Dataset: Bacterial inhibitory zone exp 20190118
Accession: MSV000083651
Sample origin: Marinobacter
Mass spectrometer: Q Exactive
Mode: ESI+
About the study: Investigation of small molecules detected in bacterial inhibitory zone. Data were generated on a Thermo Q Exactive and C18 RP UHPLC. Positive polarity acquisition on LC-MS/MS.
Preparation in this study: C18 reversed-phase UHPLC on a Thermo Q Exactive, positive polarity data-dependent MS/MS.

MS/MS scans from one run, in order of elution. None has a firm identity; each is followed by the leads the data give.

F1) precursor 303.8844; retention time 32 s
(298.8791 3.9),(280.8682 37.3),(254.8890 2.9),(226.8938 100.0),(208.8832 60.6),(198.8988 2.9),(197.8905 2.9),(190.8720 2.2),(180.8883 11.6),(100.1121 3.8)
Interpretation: Likely inorganic or metal-containing ion.

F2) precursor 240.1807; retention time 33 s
(240.1793 29.5) [C10H26NO5+ precursor],(195.1228 100.0) [C8H19O5+],(177.1122 6.9) [C8H17O4+],(167.0901 5.2),(151.0968 4.9) [C6H15O4+ (*OCCOCCOCCO)],(133.0860 27.2),(124.1205 7.3),(123.1169 4.6) [C9H15+],(107.0704 4.8) [C4H11O3+ (*OCCOCCO)],(89.0598 46.3) [C4H9O2+]
Interpretation: [M+NH4]+ of C10H22O5, probably 3,6,9,12-Tetraoxatetradecan-1-ol, CCOCCOCCOCCOCCO. Likely class: Organooxygen compounds.
Chance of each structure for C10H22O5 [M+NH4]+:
- 3,6,9,12-Tetraoxatetradecan-1-ol, CCOCCOCCOCCOCCO: 0.72
- none of these: 0.28

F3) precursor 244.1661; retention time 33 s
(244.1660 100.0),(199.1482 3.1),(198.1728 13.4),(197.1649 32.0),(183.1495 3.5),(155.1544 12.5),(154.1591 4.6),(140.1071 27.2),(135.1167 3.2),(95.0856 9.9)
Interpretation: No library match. Tentative formulas, best first: C11H22N3O3+ (score 0.20, explains 92%). Low-mass fragments fit 155.1544 C9H19N2+, 154.1591 C10H20N+, 140.1071 C8H14NO+, 135.1167 C10H15+, 95.0856 C7H11+.

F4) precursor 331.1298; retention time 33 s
(331.1302 91.0) [C12H24N2NaO5S+ precursor],(271.0345 2.0),(267.1318 100.0) [C11H20N2NaO4+],(265.9116 1.9),(236.0557 1.7),(196.0945 9.4) [C8H15NNaO3+],(139.0844 29.8) [C5H12N2NaO+],(100.1122 5.6) [C6H14N+],(94.8839 1.4)
Interpretation: Likely formula C12H24N2O5S ([M+Na]+, ion C12H24N2NaO5S+).
Chance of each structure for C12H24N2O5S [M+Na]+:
- C[S+]([O-])CCNC(=O)CCNC(=O)C(O)C(C)(C)CO (in silico): 0.14
- none of these: 0.86

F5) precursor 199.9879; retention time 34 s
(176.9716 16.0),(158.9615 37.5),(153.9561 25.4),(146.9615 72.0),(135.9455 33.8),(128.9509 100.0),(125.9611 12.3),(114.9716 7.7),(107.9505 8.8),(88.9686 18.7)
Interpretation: Likely inorganic or metal-containing ion.

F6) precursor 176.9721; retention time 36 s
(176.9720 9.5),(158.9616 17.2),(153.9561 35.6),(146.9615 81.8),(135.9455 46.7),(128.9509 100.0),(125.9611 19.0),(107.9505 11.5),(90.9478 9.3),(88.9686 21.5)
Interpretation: Likely inorganic or metal-containing ion.

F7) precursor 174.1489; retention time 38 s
(174.1491 100.0) [C9H20NO2+ precursor],(156.1385 71.7) [C9H18NO+],(156.1028 5.2),(150.9731 7.8),(148.9772 30.3),(130.9666 12.2),(125.9614 3.5),(123.1169 6.0),(118.0864 5.6) [C5H12NO2+],(83.0857 5.6) [C6H11+]
Interpretation: Likely formula C9H19NO2 ([M+H]+, ion C9H20NO2+).

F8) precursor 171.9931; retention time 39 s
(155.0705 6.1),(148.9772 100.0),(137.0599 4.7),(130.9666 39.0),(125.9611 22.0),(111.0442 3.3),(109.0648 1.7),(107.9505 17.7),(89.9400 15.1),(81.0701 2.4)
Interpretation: Likely inorganic or metal-containing ion.

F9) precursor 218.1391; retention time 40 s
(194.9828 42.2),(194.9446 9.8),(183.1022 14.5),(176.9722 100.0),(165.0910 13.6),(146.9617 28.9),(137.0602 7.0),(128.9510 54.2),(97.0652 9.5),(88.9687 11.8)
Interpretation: The ion is C10H20NO4+. This scan alone may not settle the call. Some main peaks are unassigned, so the spectrum may be mixed.

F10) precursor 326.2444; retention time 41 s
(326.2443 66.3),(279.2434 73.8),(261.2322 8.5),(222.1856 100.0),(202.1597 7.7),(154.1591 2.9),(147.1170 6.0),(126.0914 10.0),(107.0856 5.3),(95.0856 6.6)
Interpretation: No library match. Tentative formulas, best first: C17H32N3O3+ (score 0.67, explains 92%); C15H37NO4P+ (score 0.12, explains 78%). Top candidate: [M+H]+ of C17H31N3O3. Assuming C17H32N3O3+: fragment formulas: 222.1856 C14H24NO+, 202.1597 C14H20N+, 147.1170 C11H15+, 126.0914 C7H12NO+, 107.0856 C8H11+, 95.0856 C7H11+.

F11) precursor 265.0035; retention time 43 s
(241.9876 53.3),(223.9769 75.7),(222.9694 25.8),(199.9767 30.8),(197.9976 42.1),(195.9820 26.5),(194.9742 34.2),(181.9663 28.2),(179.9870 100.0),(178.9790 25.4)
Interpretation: Likely inorganic or metal-containing ion.

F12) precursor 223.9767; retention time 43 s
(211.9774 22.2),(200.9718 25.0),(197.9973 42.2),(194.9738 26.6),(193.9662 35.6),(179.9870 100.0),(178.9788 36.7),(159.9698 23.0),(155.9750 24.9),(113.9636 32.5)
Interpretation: Likely inorganic or metal-containing ion.

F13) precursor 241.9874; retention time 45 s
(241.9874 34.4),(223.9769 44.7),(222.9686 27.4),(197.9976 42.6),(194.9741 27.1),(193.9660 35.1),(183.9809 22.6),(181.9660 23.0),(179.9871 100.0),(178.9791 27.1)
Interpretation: Likely inorganic or metal-containing ion.

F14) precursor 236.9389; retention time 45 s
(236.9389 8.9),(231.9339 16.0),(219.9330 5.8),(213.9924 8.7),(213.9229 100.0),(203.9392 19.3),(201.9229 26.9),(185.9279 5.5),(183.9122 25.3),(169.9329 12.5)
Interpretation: Likely inorganic or metal-containing ion.

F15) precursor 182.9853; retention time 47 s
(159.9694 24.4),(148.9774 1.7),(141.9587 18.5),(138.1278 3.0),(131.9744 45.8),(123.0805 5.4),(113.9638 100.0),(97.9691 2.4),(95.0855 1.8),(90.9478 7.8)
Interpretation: Likely inorganic or metal-containing ion.

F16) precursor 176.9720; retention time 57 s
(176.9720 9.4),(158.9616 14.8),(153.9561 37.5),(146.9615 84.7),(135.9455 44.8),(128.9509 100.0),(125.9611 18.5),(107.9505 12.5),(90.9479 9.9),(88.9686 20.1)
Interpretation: Likely inorganic or metal-containing ion.

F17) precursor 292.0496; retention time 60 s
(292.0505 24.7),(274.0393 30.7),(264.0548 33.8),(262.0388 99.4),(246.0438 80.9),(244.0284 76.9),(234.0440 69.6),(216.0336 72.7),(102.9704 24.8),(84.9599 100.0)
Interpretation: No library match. Tentative formulas, best first: C11H16ClNO4P+ (score 0.26, explains 91%). Losses from the precursor: H2O to 274.0393, CO to 264.0548, CH2O to 262.0388, CH2O2 to 246.0438.

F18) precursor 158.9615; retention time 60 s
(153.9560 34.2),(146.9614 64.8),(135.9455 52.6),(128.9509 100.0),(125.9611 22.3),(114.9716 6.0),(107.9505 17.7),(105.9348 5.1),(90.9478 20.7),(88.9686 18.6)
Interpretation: Likely inorganic or metal-containing ion.

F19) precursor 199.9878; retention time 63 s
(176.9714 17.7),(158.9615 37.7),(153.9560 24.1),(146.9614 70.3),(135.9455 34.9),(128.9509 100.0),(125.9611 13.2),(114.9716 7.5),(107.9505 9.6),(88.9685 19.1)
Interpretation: Likely inorganic or metal-containing ion.

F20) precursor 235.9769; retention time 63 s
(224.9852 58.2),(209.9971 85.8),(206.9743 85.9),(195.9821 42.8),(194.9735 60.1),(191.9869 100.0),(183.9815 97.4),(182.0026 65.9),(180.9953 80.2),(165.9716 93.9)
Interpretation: Likely inorganic or metal-containing ion.

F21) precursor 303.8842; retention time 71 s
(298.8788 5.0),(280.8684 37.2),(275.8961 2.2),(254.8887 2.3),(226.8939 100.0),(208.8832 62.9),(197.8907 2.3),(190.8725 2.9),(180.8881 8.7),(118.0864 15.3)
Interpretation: Likely inorganic or metal-containing ion.

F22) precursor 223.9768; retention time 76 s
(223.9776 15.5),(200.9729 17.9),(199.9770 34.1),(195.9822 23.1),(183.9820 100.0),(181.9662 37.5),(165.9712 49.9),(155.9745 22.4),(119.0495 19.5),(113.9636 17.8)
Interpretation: Likely inorganic or metal-containing ion.

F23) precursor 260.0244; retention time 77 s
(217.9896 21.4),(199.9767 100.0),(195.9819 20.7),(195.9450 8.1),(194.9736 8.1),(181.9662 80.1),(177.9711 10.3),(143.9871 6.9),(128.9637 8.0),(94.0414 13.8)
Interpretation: Likely inorganic or metal-containing ion.

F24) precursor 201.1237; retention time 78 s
(171.1256 4.4),(156.1021 9.8) [C8H14NO2+],(153.1150 13.0),(138.0915 100.0) [C8H12NO+],(136.1124 6.3),(128.9508 3.3),(111.0680 83.4),(98.0602 17.1) [C5H8NO+],(96.0809 3.2),(94.0653 16.4) [C6H8N+]
Interpretation: Ion formula probably C9H17N2O3+.

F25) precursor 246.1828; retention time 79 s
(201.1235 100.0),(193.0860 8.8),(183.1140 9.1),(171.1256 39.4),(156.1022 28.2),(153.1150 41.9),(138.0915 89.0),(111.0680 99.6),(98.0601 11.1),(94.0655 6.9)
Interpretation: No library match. Formula: undetermined. Low-mass fragments fit 156.1022 C8H14NO2+, 138.0915 C8H12NO+, 98.0601 C5H8NO+, 94.0655 C6H8N+.

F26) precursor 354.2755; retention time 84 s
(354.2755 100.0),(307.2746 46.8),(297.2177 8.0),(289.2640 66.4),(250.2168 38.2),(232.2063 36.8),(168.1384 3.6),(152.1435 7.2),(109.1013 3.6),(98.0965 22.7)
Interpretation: Likely formula C19H35N3O3 ([M+H]+, ion C19H36N3O3+).

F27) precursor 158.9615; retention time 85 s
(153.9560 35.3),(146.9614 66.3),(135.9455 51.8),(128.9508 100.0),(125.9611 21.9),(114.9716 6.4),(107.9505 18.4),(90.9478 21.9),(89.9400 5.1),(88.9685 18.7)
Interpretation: Likely inorganic or metal-containing ion.

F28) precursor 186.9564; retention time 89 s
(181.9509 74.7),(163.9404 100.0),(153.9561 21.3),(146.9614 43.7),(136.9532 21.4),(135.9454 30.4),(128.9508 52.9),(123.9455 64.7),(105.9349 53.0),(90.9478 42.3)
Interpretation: Likely inorganic or metal-containing ion.

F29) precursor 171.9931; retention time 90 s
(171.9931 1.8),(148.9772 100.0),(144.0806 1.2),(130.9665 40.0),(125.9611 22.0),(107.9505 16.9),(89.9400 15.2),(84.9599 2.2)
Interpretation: Likely inorganic or metal-containing ion.

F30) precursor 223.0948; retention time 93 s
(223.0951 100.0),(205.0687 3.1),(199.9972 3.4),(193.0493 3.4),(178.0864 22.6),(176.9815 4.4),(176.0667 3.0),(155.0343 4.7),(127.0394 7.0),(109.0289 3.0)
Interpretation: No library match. Formula: undetermined. Low-mass fragments fit 127.0394 C6H7O3+.

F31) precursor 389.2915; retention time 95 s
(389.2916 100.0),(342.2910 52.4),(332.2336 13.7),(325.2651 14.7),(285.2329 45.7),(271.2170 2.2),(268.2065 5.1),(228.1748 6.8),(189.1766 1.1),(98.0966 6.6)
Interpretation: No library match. Tentative formulas, best first: C22H37N4O2+ (score 0.67, explains 97%). Top candidate: [M+H]+ of C22H36N4O2. Assuming C22H37N4O2+: fragments: 332.2336 C19H30N3O2+, 285.2329 C19H29N2+, 271.2170 C18H27N2+, 268.2065 C19H26N+, 228.1748 C16H22N+, 98.0966 C6H12N+.

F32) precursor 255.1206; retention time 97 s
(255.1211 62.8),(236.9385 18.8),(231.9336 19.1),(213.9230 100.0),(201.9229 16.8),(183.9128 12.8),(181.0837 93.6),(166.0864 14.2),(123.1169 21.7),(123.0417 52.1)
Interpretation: Likely formula C11H20O5 ([M+Na]+, ion C11H20NaO5+).

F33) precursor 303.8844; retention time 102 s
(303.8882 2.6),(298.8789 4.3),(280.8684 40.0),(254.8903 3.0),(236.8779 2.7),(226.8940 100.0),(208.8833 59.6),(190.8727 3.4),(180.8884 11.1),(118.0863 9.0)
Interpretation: Likely inorganic or metal-containing ion.

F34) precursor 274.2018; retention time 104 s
(274.2017 100.0) [C14H28NO4+ precursor],(257.1655 4.4),(256.1911 3.9) [C14H26NO3+],(250.9393 3.3),(232.9287 4.2),(217.1339 1.9),(160.0970 2.3) [C7H14NO3+],(132.1020 13.9) [C6H14NO2+],(116.0708 19.1) [C5H10NO2+],(88.0759 12.0) [C4H10NO+]
Interpretation: Ion formula probably C14H28NO4+.
